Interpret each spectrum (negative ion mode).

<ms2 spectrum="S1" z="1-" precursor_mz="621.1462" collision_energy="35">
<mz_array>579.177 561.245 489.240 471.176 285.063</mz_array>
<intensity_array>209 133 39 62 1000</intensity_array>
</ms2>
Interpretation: Tentative composition C28H29O16-. (p = 0.77). RT = 2813 s.
Annotated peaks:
- 285.063 = C12H13O8-

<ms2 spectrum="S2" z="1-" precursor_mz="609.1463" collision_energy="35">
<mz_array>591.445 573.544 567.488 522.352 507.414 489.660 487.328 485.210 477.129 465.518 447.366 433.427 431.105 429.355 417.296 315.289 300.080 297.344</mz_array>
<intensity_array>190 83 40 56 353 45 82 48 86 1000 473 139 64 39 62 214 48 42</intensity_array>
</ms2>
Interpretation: Composition C27H29O16-; not identified further. Much of the strong signal is not assigned to this ion. RT = 2758 s

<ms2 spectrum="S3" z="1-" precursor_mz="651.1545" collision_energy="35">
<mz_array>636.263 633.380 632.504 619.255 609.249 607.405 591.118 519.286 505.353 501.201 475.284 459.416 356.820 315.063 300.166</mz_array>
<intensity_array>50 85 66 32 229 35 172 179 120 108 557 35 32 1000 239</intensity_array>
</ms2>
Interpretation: Tentative composition C29H31O17-. Another ion of the same compound would help confirm this. Much of the strong signal is not assigned to this ion. RT = 2875 s

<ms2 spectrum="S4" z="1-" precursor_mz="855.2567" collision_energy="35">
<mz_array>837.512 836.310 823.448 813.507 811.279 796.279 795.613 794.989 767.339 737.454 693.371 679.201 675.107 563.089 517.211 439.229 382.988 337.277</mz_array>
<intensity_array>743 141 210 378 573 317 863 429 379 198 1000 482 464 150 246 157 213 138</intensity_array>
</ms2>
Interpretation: Tentative composition C38H47O22-. Much of the strong signal is not assigned to this ion. RT = 2789 s

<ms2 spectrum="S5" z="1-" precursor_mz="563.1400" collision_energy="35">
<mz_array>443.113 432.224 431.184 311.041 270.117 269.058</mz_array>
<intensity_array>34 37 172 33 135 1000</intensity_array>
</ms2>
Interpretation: Composition C26H27O14-; not identified further. A better scan would help confirm this. Much of the strong signal is not assigned to this ion. RT = 2761 s

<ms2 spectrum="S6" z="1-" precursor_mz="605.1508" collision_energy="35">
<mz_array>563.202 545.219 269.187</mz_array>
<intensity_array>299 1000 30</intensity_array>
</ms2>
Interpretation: Tentative composition C28H29O15-. A better scan would help confirm this. Much of the strong signal is not assigned to this ion. RT = 2846 s

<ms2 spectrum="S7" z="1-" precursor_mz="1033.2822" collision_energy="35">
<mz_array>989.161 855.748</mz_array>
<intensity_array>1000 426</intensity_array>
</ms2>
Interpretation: Tentative composition C47H53O26-. A better scan would help confirm this. Much of the strong signal is not assigned to this ion. RT = 2756 s

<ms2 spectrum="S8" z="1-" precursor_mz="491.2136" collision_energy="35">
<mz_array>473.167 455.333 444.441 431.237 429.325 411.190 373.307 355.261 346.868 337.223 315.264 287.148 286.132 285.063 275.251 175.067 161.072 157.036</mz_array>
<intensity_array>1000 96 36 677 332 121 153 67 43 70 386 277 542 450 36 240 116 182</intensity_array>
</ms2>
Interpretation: Tentative composition C22H35O12-. A better scan would help confirm this. Much of the strong signal is not assigned to this ion. RT = 2842 s

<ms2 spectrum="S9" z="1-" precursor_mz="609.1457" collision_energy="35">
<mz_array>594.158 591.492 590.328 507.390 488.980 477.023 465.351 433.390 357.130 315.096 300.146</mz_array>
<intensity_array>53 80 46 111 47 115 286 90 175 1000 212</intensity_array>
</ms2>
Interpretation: Composition C27H29O16-; not identified further. A better scan would help confirm this. RT = 2822 s

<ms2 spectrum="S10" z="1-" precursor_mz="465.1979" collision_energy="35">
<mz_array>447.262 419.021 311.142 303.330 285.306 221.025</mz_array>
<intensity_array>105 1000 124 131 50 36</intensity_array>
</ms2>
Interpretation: Tentative composition C20H33O12-. A better scan would help confirm this. Much of the strong signal is not assigned to this ion. RT = 2842 s

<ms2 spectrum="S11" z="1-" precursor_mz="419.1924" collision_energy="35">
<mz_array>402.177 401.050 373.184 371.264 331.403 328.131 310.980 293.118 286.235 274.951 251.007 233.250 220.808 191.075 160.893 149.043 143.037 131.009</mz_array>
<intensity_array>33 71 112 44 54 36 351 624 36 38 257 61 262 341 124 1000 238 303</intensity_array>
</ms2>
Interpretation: Tentative composition C19H31O10-. Another ion of the same compound would help confirm this. Much of the strong signal is not assigned to this ion. RT = 2843 s

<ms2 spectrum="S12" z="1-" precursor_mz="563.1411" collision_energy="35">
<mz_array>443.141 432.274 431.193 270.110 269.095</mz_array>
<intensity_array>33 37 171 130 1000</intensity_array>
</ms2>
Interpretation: Tentative composition C26H27O14-. Another ion of the same compound would help confirm this. RT = 2867 s

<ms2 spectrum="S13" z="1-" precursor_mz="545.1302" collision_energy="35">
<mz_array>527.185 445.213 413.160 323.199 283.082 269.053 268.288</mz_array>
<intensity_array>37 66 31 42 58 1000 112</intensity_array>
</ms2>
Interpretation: Tentative composition C26H25O13-. Another ion of the same compound would help confirm this. RT = 2855 s

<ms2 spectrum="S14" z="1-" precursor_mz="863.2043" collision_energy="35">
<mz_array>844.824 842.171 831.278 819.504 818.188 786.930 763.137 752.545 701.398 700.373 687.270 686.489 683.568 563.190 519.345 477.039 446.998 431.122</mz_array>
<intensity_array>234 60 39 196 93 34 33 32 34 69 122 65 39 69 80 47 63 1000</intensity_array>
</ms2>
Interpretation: Tentative composition C42H39O20-. A better scan would help confirm this. RT = 2874 s

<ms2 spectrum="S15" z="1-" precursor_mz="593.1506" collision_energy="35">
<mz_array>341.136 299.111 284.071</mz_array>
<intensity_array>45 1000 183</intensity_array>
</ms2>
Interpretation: Tentative composition C27H29O15-. A better scan would help confirm this. RT = 2828 s

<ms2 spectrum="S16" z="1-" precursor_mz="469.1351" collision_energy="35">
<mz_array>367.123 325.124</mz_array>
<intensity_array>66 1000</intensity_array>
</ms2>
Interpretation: Tentative composition C21H25O12-. A better scan would help confirm this. Much of the strong signal is not assigned to this ion. RT = 2815 s

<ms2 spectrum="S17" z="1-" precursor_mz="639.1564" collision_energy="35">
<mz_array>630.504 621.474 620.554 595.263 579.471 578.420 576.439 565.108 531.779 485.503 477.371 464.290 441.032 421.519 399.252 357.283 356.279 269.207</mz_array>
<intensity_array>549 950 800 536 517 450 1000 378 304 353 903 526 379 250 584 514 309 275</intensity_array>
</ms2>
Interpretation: Tentative composition C28H31O17-. Much of the strong signal is not assigned to this ion. RT = 2795 s

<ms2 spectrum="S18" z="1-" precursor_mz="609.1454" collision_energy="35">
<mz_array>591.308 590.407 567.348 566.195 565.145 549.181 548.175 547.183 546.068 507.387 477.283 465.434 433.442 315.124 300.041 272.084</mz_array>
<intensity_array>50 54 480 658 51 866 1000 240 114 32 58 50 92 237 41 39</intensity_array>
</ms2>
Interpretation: Composition C27H29O16-; not identified further. A better scan would help confirm this. Much of the strong signal is not assigned to this ion. RT = 2860 s

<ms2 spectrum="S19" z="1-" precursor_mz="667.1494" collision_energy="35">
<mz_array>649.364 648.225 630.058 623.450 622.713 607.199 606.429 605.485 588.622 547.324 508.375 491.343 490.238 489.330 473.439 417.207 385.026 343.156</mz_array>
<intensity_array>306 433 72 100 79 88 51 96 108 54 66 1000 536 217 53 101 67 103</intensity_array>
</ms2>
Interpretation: Tentative composition C29H31O18-. Another ion of the same compound would help confirm this. Much of the strong signal is not assigned to this ion. RT = 2814 s

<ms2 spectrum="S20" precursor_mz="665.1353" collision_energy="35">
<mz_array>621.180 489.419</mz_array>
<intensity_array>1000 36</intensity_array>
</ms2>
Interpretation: Tentative composition C29H29O18-. A better scan would help confirm this. Much of the strong signal is not assigned to this ion. RT = 2813 s

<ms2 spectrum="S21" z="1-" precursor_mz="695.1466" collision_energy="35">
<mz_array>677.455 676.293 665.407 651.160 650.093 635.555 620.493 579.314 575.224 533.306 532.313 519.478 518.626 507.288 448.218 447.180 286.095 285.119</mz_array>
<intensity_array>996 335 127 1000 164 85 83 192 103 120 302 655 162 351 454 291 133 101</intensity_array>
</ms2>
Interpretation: Tentative composition C30H31O19-. Much of the strong signal is not assigned to this ion. RT = 2865 s

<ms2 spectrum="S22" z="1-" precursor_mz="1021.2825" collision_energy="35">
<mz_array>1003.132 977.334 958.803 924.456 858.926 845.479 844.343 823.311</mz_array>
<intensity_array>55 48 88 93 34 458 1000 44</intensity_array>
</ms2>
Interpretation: Tentative composition C46H53O26-. A better scan would help confirm this. Much of the strong signal is not assigned to this ion. RT = 2796 s

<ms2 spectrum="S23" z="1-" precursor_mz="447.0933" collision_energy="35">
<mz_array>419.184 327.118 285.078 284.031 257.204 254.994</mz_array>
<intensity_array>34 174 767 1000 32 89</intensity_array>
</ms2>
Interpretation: Composition C21H19O11-; not identified further. A better scan would help confirm this. RT = 2806 s

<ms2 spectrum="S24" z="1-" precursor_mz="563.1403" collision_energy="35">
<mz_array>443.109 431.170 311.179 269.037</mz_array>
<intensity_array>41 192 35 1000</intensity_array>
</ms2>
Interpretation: Tentative composition C26H27O14-. A better scan would help confirm this. Much of the strong signal is not assigned to this ion. RT = 2786 s

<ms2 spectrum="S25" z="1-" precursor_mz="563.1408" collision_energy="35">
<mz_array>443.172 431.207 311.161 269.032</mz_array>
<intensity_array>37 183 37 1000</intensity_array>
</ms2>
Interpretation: Composition C26H27O14-; not identified further. A better scan would help confirm this. RT = 2819 s

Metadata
Listed for the study as a whole: Petroselinum crispum, blank sample
Instrument: LTQ-FT (Thermo Fisher Scientific)
This injection: cultivar: Paramount; organism: Petroselinum crispum; treatment: greenhouse grown, 34S labeled; tissue: shoot
Study: LC-MS analysis of parsley
Accession: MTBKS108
